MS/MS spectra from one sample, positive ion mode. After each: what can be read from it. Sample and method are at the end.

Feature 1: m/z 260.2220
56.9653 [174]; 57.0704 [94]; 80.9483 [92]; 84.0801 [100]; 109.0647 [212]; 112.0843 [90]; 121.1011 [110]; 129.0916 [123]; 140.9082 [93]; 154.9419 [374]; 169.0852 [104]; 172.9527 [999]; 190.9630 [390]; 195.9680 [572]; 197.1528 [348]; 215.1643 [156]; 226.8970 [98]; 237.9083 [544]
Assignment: Best ion formula, uncertain: C14H30NO3+. Much of the strong signal is not assigned to this ion. Elutes at 2.7 min.

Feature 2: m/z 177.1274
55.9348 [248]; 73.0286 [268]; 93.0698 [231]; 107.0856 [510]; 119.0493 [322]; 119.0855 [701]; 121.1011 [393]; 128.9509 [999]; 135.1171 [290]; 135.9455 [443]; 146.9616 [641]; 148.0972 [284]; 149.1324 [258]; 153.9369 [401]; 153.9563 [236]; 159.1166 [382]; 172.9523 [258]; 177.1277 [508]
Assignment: Best ion formula, uncertain: C12H17O+. Much of the strong signal is not assigned to this ion. Elutes at 2.8 min.

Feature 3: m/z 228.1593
57.0704 [225] <C4H9+>; 71.0494 [74] <C4H7O+>; 86.0964 [153] <C5H12N+>; 95.0856 [87] <C7H11+>; 99.0440 [294] <C5H7O2+>; 109.1011 [79] <C8H13+>; 128.9506 [87]; 141.0910 [216] <C8H13O2+ (C4H9NO lost)>; 146.9615 [62]; 154.0862 [311] <C8H12NO2+ (C4H10O lost)>; 163.9405 [218]; 172.0968 [269] <C8H14NO3+ (C4H8 lost)>; 181.9510 [132]; 182.1539 [111] <C11H20NO+ (CH2O2 lost)>; 183.1743 [588]; 186.9566 [71]; 200.1635 [68] <C11H22NO2+ (CO lost)>; 228.1594 [999] <C12H22NO3+ (precursor)>
Assignment: The ion is C12H22NO3+. A better scan would help confirm this. Confidence 0.98. Elutes at 3.1 min.

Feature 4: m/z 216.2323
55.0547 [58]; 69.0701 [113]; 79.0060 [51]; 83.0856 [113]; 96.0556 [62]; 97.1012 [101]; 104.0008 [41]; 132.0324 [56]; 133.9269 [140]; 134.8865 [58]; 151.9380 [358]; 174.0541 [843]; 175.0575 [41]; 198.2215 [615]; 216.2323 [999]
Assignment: C13H30NO+; most likely C13H29NO as [M+H]+. No structure assigned. Elutes at 3.1 min.

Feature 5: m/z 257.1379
69.0701 [89] <C5H9+>; 89.0597 [378] <C4H9O2+>; 95.0854 [121] <C7H11+>; 109.1012 [674] <C8H13+>; 119.0855 [125] <C9H11+>; 133.0859 [233]; 137.0961 [579] <C9H13O+>; 165.0907 [185] <C10H13O2+ (C3H8O3 lost)>; 169.1223 [999] <C10H17O2+ (C3H4O3 lost)>; 170.1267 [46]; 179.1073 [75] <C11H15O2+ (C2H6O3 lost)>; 197.1166 [88] <C11H17O3+ (C2H4O2 lost)>; 203.1799 [48]; 221.1898 [62]; 239.1484 [208]; 240.1536 [48]
Assignment: C13H21O5+; most likely C13H20O5 as [M+H]+. No structure assigned. Confidence 0.82. Elutes at 3.5 min.

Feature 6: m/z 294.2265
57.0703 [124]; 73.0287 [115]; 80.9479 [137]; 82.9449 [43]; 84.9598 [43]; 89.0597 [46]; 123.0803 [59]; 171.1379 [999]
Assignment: The ion is C14H32NO5+. Much of the strong signal is not assigned to this ion. Elutes at 3.6 min.

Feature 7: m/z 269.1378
57.0702 [466] <C4H9+>; 71.0857 [347] <C5H11+>; 73.0286 [832] <C3H5O2+>; 80.9480 [388]; 81.0699 [113] <C6H9+>; 89.0597 [257] <C4H9O2+>; 95.0855 [327] <C7H11+>; 107.0855 [999] <C8H11+>; 109.1012 [244] <C8H13+>; 121.1010 [222] <C9H13+>; 123.1167 [110] <C9H15+>; 133.0860 [137]; 135.0805 [701] <C9H11O+>; 135.1169 [125] <C10H15+>; 141.1273 [383] <C9H17O+>; 163.0753 [596] <C10H11O2+>; 181.1225 [402] <C11H17O2+ (C3H4O3 lost)>; 251.2000 [422]
Assignment: Best ion formula, uncertain: C14H21O5+. Confidence 0.61. Elutes at 3.8 min.

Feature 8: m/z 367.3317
59.0495 [31] <C3H7O+>; 80.9479 [216]; 81.0697 [31] <C6H9+>; 82.9449 [30]; 97.0649 [28] <C6H9O+>; 103.0752 [170] <C5H11O2+>; 115.0752 [83] <C6H11O2+>; 149.1327 [29] <C11H17+>; 166.1584 [43] <C11H20N+>; 183.1857 [550] <C11H23N2+>; 184.1685 [31] <C11H22NO+>; 349.3205 [359] <C22H41N2O+ (H2O lost)>; 367.3322 [999] <C22H43N2O2+ (precursor)>
Assignment: Best ion formula, uncertain: C22H43N2O2+. Confidence 0.81. Elutes at 3.8 min.

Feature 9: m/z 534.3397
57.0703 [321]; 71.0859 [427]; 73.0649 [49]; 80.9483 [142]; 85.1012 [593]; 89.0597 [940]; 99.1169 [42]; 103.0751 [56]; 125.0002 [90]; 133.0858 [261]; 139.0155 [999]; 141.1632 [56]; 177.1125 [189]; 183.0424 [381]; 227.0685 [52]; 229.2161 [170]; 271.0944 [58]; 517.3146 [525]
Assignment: Neutral losses: NH3 to 517.3146. Small ions: 141.1632 C10H21+, 89.0597 C4H9O2+, 85.1012 C6H13+, 71.0859 C5H11+, 57.0703 C4H9+. Ranked ion formulas (unconfirmed): C28H49NNaO7+ (score 0.42, explains 96%); C23H53NO10P+ (score 0.14, explains 96%). Elutes at 3.9 min.

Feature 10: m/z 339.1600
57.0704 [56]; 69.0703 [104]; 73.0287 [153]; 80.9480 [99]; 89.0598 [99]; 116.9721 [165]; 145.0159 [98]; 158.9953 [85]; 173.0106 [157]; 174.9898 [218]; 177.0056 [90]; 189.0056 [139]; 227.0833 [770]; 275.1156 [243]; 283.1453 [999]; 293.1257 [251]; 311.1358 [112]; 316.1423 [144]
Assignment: Small ions: 89.0598 C4H9O2+, 73.0287 C3H5O2+, 69.0703 C5H9+, 57.0704 C4H9+. Elutes at 4.7 min.

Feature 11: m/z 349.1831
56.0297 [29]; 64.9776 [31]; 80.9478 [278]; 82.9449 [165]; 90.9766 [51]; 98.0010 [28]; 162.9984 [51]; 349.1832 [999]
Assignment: The ion is C14H30NaO8+. Another ion of the same compound would help confirm this. Elutes at 7.1 min.

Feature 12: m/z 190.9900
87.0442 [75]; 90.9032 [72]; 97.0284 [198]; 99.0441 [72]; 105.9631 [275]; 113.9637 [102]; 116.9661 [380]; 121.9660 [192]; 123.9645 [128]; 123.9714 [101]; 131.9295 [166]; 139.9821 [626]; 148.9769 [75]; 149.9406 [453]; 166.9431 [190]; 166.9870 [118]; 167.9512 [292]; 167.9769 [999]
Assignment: Reads as inorganic or metal-containing ion. Confidence 0.80. Elutes at 8.5 min.

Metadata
Source given for the study: environmental samples
MS platform: Q Exactive
Preparation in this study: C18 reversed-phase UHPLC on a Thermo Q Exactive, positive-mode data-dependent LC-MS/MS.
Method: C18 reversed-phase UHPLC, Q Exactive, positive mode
Project: EMP 500 Metabolomics
Repository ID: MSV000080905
